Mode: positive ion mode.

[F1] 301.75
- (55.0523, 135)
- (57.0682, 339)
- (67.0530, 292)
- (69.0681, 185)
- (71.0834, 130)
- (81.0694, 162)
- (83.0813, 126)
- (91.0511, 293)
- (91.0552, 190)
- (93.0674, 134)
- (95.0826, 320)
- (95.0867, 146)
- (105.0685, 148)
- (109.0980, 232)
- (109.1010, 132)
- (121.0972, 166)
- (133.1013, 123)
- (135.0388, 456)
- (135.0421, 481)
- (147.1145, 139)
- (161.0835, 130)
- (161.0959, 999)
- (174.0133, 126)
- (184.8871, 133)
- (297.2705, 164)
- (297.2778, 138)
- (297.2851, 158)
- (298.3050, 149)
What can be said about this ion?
Unknown. Retention time: 1602 s.

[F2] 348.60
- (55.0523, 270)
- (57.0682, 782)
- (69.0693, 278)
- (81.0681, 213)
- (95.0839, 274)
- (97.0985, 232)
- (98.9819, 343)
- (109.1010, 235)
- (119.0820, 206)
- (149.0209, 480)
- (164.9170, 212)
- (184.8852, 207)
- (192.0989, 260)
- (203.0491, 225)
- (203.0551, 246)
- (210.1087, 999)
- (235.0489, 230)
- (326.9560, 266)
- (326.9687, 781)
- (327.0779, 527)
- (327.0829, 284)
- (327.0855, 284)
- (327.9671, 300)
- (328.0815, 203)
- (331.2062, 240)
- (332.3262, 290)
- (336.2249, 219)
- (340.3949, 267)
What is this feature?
Fragments with one fitting formula: 119.0820 C4H11N2O2+, 109.1010 C8H13+. Retention time: 1602 s.

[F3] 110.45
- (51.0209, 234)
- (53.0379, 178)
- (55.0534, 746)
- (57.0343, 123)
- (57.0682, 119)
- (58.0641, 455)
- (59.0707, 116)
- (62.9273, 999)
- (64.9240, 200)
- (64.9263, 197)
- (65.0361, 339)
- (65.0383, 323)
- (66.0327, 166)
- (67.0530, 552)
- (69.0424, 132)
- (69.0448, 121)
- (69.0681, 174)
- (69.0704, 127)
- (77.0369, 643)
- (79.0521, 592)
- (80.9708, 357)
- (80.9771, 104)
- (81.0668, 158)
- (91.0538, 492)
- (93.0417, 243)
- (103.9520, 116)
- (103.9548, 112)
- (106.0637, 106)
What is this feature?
No confident match or formula. Retention time: 1603 s.

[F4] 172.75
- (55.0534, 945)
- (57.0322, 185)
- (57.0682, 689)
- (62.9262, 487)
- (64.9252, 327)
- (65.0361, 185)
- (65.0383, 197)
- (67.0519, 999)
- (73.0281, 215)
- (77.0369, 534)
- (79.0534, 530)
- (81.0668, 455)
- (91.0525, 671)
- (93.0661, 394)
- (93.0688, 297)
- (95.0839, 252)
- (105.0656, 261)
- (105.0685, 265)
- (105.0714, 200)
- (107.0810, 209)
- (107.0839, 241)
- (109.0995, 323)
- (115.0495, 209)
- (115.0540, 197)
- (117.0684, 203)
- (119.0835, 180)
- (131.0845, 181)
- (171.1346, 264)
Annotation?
Unassigned. Retention time: 1603 s.

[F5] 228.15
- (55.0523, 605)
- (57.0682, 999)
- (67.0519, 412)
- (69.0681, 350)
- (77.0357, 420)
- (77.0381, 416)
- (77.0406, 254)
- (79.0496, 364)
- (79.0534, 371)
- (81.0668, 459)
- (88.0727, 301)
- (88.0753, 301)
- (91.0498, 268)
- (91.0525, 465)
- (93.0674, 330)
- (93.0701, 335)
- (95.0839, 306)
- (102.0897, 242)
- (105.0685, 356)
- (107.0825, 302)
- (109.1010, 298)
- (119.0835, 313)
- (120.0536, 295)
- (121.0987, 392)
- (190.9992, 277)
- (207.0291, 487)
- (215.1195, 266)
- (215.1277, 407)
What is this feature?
Fragments with one fitting formula: 109.1010 C8H13+, 93.0701 C7H9+. Retention time: 1603 s.

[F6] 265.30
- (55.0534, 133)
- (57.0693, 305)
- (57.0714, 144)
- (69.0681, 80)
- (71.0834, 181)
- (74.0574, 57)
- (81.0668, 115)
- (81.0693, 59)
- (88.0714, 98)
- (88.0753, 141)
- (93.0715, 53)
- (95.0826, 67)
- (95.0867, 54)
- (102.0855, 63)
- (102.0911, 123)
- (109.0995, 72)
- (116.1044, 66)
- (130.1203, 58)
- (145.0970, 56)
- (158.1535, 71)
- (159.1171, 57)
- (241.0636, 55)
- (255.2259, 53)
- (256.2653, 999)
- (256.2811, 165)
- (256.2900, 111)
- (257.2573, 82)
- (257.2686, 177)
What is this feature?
No confident match or formula. Retention time: 1603 s.

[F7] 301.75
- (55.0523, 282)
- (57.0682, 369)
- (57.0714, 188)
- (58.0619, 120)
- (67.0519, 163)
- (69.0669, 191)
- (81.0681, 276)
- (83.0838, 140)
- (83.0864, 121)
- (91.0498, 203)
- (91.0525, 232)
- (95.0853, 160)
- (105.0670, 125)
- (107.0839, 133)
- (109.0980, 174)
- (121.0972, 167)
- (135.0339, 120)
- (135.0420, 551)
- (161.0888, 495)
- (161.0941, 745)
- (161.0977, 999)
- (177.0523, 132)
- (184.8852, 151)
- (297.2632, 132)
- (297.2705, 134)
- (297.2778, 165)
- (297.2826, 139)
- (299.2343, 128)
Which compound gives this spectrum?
Fragments with one fitting formula: 95.0853 C7H11+. Retention time: 1603 s.

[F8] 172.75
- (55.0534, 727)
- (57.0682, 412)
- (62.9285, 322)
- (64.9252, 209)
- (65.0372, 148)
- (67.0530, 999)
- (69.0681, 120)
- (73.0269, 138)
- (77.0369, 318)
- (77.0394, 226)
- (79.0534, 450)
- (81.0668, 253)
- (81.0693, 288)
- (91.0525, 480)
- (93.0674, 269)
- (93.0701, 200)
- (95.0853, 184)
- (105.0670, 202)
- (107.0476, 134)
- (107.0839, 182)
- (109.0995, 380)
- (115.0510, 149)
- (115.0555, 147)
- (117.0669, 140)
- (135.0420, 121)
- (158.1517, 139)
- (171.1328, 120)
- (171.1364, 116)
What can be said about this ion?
Unknown. Retention time: 1603 s.

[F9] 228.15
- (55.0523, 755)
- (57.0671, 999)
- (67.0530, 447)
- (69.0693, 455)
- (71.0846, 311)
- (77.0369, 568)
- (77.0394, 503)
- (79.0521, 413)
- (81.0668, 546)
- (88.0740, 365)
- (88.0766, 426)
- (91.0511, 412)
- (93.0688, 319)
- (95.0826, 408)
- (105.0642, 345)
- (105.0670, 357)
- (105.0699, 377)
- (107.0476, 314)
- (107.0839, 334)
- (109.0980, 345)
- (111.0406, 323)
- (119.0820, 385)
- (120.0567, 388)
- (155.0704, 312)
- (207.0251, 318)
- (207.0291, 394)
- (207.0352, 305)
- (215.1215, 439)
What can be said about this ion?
Fragments with one fitting formula: 105.0699 C8H9+. Retention time: 1603 s.

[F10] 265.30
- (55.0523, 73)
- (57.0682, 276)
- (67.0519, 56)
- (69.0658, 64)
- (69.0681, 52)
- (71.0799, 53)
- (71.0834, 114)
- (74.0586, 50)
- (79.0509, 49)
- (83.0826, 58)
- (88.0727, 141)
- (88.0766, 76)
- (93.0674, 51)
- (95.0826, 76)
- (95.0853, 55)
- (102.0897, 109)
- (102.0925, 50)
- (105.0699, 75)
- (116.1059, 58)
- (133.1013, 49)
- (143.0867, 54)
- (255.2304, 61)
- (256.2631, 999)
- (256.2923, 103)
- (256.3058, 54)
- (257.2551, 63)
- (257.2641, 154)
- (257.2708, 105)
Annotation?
Unknown. Retention time: 1604 s.

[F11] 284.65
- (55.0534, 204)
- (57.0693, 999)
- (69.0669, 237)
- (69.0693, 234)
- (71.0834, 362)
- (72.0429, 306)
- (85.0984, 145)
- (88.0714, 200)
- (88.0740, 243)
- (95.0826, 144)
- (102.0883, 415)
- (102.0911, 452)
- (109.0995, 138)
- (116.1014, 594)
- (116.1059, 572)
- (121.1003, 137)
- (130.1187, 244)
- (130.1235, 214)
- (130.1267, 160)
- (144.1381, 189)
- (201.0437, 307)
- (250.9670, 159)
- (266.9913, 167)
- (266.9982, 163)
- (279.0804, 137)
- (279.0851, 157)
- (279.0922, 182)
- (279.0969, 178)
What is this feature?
Not annotated. Retention time: 1604 s.

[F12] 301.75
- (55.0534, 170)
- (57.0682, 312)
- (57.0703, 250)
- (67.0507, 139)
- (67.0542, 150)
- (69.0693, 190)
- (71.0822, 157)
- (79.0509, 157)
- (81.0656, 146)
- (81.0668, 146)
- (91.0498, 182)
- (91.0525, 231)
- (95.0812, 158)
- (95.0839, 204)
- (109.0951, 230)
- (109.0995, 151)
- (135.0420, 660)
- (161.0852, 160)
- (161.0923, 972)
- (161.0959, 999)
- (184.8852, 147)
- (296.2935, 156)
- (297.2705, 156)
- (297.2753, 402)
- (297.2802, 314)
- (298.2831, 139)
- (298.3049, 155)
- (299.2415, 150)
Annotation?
Fragments with one fitting formula: 67.0542 C5H7+, 57.0703 C4H9+. Retention time: 1604 s.

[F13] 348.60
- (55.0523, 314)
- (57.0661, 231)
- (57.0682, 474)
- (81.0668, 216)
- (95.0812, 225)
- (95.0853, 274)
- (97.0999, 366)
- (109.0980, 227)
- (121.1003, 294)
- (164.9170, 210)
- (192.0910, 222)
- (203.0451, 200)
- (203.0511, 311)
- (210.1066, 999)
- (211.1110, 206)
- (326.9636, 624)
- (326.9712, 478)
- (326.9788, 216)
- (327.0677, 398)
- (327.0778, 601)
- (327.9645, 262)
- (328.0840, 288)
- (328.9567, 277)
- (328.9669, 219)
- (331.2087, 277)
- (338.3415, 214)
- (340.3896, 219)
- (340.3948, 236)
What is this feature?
Fragments with one fitting formula: 95.0853 C7H11+. Retention time: 1604 s.

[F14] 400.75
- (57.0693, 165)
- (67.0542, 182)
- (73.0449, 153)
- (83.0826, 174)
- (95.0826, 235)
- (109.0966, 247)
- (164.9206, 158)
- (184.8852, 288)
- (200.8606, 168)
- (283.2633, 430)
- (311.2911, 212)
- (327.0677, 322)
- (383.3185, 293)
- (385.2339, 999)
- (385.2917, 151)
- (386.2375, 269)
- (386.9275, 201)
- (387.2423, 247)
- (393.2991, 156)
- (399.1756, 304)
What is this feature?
Fragments with one fitting formula: 67.0542 C5H7+. Retention time: 1604 s.

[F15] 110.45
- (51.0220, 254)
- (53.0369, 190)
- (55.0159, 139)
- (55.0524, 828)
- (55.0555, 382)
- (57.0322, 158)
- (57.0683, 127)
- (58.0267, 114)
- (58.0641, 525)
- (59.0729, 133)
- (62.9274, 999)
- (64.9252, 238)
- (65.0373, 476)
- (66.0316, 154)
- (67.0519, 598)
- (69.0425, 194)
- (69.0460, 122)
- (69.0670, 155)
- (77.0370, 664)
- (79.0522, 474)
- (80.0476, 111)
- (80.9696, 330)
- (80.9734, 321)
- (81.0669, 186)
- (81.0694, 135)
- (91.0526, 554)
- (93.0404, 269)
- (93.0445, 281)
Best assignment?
No confident match or formula. Retention time: 1604 s.

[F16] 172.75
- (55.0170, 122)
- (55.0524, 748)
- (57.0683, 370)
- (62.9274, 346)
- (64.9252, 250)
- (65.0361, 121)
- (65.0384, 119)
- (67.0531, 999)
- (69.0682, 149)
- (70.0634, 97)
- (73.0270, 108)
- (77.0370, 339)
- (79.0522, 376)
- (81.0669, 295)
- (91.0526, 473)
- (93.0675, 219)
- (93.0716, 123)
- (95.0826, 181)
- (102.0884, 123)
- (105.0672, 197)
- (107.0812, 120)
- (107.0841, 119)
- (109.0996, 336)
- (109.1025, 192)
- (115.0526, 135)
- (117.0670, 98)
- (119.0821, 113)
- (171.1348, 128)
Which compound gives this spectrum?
Unassigned. Retention time: 1604 s.

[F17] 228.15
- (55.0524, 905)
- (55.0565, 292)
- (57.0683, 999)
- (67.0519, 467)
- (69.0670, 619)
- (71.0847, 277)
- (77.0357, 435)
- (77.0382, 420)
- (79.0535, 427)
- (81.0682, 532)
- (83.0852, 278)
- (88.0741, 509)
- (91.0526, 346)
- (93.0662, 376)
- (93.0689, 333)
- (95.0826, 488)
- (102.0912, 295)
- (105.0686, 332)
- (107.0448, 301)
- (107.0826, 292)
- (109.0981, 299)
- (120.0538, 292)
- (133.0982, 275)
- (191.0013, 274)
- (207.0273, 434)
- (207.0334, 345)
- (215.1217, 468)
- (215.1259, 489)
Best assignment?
Fragments with one fitting formula: 83.0852 C6H11+, 77.0382 C6H5+. Retention time: 1604 s.

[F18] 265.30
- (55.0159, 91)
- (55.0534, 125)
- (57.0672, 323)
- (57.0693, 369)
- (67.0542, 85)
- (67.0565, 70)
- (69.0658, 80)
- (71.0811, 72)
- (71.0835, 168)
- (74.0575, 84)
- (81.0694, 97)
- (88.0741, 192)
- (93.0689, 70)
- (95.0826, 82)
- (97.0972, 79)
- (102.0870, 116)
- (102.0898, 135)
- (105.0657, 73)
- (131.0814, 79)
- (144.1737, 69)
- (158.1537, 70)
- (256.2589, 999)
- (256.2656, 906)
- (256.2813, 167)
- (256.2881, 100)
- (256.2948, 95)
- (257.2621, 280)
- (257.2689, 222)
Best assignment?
No confident match or formula. Retention time: 1604 s.

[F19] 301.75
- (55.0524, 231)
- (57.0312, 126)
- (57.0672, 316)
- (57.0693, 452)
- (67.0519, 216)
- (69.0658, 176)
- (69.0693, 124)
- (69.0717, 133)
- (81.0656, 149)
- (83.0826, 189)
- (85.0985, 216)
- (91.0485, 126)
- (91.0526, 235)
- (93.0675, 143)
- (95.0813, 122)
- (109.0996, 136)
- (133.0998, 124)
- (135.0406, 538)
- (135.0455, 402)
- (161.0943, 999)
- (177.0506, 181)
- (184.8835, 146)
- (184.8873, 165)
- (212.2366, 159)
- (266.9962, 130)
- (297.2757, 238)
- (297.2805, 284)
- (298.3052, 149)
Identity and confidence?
No annotation. Retention time: 1604 s.

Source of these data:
Organism listed for the study: Water
Sample: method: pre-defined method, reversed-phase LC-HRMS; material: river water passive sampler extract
